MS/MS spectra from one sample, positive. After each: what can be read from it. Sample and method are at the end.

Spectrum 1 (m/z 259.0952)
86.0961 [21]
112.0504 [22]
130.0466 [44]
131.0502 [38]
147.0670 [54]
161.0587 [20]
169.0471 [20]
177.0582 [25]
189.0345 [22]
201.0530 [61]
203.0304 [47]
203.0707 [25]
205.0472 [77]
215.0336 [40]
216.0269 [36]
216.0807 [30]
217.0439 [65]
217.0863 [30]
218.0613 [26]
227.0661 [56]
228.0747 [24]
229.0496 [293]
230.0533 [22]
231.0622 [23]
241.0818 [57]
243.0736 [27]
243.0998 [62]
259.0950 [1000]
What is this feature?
Ion formula probably C15H15O4+. (p = 0.86). Elutes at 0.5 min.
Fragment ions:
259.0950 C15H15O4+ precursor
241.0818 C15H13O3+ (loss of H2O)
231.0622 C13H11O4+ (loss of C2H4)
229.0496 C13H9O4+ (loss of C2H6)
215.0336 C12H7O4+ (loss of C3H8)
205.0472 C11H9O4+ (loss of C4H6)
203.0304 C11H7O4+ (loss of C4H8)
201.0530 C12H9O3+ (loss of C3H6O)
169.0471 C8H9O4+ (loss of C7H6)
161.0587 C10H9O2+ (loss of C5H6O2)
Possible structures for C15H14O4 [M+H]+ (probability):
5-Methoxyseselin, COc1cc2c(c3oc(=O)ccc13)C=CC(C)(C)O2, p=0.08
Xanthoxyletin, COc1c2c(cc3oc(=O)ccc13)OC(C)(C)C=C2, p=0.05
Alloxanthoxyletin, COc1cc2oc(=O)ccc2c2c1C=CC(C)(C)O2, p=0.04
not listed, p=0.83

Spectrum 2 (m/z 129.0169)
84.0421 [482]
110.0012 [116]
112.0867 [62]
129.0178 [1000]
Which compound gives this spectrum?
Ion formula probably C5H5O4+. May be an in-source fragment. Elutes at 0.4 min.

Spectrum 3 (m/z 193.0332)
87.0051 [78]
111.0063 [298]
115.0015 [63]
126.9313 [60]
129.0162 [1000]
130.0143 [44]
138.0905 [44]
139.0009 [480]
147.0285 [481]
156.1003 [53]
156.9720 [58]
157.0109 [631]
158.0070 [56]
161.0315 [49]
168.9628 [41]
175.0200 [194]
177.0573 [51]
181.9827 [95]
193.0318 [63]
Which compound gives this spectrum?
[M+H]+ of C6H8O7, probably Citric acid, O=C(O)CC(O)(CC(=O)O)C(=O)O. Class: Carboxylic acids and derivatives. (p = 0.86). Elutes at 0.4 min.
Fragment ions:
193.0318 C6H9O7+ precursor
157.0109 C6H5O5+ (loss of 2 H2O)
147.0285 C5H7O5+ (loss of CH2O2)
129.0162 C5H5O4+ (loss of CH2O2 + H2O)
115.0015 C4H3O4+ (loss of C2H6O3)
111.0063 C5H3O3+ (loss of CH6O4)
Possible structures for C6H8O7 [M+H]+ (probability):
Citric acid, O=C(O)CC(O)(CC(=O)O)C(=O)O, p=0.86
not listed, p=0.14

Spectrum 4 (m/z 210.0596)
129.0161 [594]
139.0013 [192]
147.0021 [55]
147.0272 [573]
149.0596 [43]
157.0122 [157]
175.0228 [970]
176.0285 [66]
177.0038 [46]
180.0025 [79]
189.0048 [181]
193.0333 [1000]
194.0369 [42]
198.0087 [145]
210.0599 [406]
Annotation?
[M+NH4]+ of C6H8O7, probably Citric acid, O=C(O)CC(O)(CC(=O)O)C(=O)O. Class: Carboxylic acids and derivatives. (p = 0.79). Elutes at 0.3 min.
Fragment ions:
210.0599 C6H12NO7+ precursor
193.0333 C6H9O7+ (loss of NH3)
175.0228 C6H7O6+ (loss of H2O + NH3)
157.0122 C6H5O5+ (loss of 2 H2O + NH3)
147.0272 C5H7O5+ (loss of CH5NO2)
129.0161 C5H5O4+ (loss of CH7NO3)
Possible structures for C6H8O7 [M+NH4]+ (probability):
Citric acid, O=C(O)CC(O)(CC(=O)O)C(=O)O, p=0.79
Isocitric acid, O=C(O)CC(C(=O)O)C(O)C(=O)O, p=0.03
not listed, p=0.18

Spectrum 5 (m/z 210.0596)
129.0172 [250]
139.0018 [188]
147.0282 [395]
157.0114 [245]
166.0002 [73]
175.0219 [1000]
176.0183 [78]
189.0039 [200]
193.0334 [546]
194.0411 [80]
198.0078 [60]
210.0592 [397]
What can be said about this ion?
[M+NH4]+ of C6H8O7, probably Citric acid, O=C(O)CC(O)(CC(=O)O)C(=O)O. Class: Carboxylic acids and derivatives. (p = 0.79). Elutes at 0.4 min.
Fragment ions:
210.0592 C6H12NO7+ precursor
193.0334 C6H9O7+ (loss of NH3)
176.0183 C5H6NO6+ (loss of CH6O)
175.0219 C6H7O6+ (loss of H2O + NH3)
157.0114 C6H5O5+ (loss of 2 H2O + NH3)
147.0282 C5H7O5+ (loss of CH5NO2)
129.0172 C5H5O4+ (loss of CH7NO3)
Possible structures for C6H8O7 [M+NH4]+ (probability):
Citric acid, O=C(O)CC(O)(CC(=O)O)C(=O)O, p=0.79
Isocitric acid, O=C(O)CC(C(=O)O)C(O)C(=O)O, p=0.03
not listed, p=0.18

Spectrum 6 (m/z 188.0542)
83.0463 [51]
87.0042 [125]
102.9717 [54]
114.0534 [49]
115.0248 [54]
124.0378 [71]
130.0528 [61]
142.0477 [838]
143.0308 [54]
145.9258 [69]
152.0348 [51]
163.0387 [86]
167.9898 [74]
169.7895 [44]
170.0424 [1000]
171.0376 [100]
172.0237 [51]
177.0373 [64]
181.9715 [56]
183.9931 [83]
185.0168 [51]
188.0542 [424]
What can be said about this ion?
The ion is C7H10NO5+. Class: Carboxylic acids and derivatives. This scan alone may not settle the call. (p = 0.98). Elutes at 0.5 min.
Fragment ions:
188.0542 C7H10NO5+ precursor
172.0237 C6H6NO5+ (loss of CH4)
170.0424 C7H8NO4+ (loss of H2O)
142.0477 C6H8NO3+ (loss of CH2O2)
124.0378 C6H6NO2+ (loss of CH2O2 + H2O)
114.0534 C5H8NO2+ (loss of C2H2O3)
Possible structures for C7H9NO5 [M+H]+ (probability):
Macpca, O=C(O)CC(=O)NC1(C(=O)O)CC1, p=0.22
not listed, p=0.78

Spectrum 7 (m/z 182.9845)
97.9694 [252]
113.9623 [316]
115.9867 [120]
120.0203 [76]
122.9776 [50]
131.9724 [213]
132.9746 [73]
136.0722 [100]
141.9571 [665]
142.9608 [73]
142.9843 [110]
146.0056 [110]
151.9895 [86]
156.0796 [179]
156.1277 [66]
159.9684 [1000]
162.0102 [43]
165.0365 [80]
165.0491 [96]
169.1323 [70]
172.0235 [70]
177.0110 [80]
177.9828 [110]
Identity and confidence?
Likely inorganic or metal-containing ion. (p = 0.80). Elutes at 0.5 min.

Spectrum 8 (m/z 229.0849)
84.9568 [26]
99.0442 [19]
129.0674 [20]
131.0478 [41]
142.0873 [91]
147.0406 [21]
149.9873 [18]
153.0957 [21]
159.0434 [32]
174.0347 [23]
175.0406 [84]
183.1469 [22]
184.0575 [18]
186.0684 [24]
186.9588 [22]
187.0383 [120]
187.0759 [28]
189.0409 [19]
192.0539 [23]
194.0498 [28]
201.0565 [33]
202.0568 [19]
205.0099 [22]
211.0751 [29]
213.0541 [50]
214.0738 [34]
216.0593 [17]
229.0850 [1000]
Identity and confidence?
The ion is C14H13O3+. Elutes at 0.5 min.

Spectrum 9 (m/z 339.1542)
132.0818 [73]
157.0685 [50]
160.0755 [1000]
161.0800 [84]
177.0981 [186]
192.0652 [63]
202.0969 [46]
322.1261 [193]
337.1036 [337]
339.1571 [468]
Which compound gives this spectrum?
Likely formula C16H22N2O6 ([M+H]+, ion C16H23N2O6+). This scan alone may not settle the call. (p = 0.93). Elutes at 0.5 min.
Fragment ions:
322.1261 C16H20NO6+ (loss of NH3)
192.0652 C10H10NO3+ (loss of C6H13NO3)
160.0755 C10H10NO+ (loss of C6H13NO5)
Possible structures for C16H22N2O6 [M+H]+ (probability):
NCCc1c[nH]c2ccc(OC3OC(CO)C(O)C(O)C3O)cc12 (in silico), p=0.08
NCCc1cn(C2CC(O)C(O)C(O)(CO)O2)c2ccc(O)cc12, p=0.03
not listed, p=0.89

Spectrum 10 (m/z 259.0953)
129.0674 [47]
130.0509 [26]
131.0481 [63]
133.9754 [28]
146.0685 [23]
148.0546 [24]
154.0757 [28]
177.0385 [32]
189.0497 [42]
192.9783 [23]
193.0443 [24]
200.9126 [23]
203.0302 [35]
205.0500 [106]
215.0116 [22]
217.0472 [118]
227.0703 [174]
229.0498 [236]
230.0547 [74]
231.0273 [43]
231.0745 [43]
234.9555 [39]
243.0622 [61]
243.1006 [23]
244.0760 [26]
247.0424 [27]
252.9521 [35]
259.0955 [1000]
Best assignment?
The ion is C15H15O4+. This scan alone may not settle the call. Elutes at 0.5 min.

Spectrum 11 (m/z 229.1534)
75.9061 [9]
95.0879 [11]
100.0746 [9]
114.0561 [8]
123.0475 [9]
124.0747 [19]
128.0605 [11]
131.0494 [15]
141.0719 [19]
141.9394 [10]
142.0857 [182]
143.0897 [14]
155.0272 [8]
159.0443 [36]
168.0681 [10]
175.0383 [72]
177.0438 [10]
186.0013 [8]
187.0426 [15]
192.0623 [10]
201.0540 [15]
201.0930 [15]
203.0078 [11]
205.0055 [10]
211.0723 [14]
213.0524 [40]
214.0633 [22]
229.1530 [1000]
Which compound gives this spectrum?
Ion formula probably C11H21N2O3+. This scan alone may not settle the call. (p = 0.84). Elutes at 0.4 min.
Fragment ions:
229.1530 C11H21N2O3+ precursor
142.0857 C7H12NO2+ (loss of C4H9NO)
124.0747 C7H10NO+ (loss of C4H11NO2)
100.0746 C5H10NO+ (loss of C6H11NO2)

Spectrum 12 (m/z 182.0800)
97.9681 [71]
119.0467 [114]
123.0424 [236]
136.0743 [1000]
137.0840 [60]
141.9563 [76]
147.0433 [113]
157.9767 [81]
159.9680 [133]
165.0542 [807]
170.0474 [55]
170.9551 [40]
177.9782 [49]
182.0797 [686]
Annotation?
[M+H]+ of C9H11NO3, probably Tyrosine, NC(Cc1ccc(O)cc1)C(=O)O. Class: Carboxylic acids and derivatives. This scan alone may not settle the call. (p = 0.77). Elutes at 0.5 min.
Fragment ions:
182.0797 C9H12NO3+ precursor
165.0542 C9H9O3+ (loss of NH3)
147.0433 C9H7O2+ (loss of H2O + NH3)
136.0743 C8H10NO+ tyrosine immonium
123.0424 C7H7O2+ (loss of C2H5NO)
Possible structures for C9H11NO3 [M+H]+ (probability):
Tyrosine, NC(Cc1ccc(O)cc1)C(=O)O, p=0.77
not listed, p=0.23

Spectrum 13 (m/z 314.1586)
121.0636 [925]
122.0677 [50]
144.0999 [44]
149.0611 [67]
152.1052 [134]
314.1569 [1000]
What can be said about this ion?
Likely formula C15H23NO6 ([M+H]+, ion C15H24NO6+). This scan alone may not settle the call. (p = 0.88). Elutes at 0.4 min.
Fragment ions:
314.1569 C15H24NO6+ precursor
152.1052 C9H14NO+ (loss of C6H10O5)
144.0999 C7H14NO2+ (loss of C8H10O4)
121.0636 C8H9O+ (loss of C7H15NO5)
Possible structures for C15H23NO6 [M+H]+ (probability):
CNCCc1ccc(OC2OC(CO)C(O)C(O)C2O)cc1 (in silico), p=0.15
not listed, p=0.85

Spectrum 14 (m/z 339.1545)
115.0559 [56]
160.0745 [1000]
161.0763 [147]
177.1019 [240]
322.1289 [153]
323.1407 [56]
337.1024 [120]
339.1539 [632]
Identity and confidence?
Losses from the precursor: C6H10O5 to 177.1019. No formula scored well. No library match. Elutes at 0.5 min.

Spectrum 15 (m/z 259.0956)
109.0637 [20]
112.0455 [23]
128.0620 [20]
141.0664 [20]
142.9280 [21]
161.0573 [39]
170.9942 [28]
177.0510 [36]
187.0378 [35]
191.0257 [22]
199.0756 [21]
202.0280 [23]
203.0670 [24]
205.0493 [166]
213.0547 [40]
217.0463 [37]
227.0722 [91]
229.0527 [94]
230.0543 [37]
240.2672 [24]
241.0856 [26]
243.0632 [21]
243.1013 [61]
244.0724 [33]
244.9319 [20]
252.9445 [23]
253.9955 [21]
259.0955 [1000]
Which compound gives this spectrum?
Likely formula C15H14O4 ([M+H]+, ion C15H15O4+). Elutes at 0.5 min.

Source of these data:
Sample origin: Citrus sinensis
Instrument: maXis 4G
Preparation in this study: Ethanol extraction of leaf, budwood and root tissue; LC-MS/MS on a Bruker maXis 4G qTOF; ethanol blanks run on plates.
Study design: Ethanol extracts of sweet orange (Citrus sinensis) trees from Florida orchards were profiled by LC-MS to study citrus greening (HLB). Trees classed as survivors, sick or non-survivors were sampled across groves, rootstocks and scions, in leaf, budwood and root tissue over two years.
Strain: Valencia scion
Genotype: rootstock Swingle
Setting: orchard grove
Disease rating: 5
Material: Roots
Extract: ethanol
Dataset: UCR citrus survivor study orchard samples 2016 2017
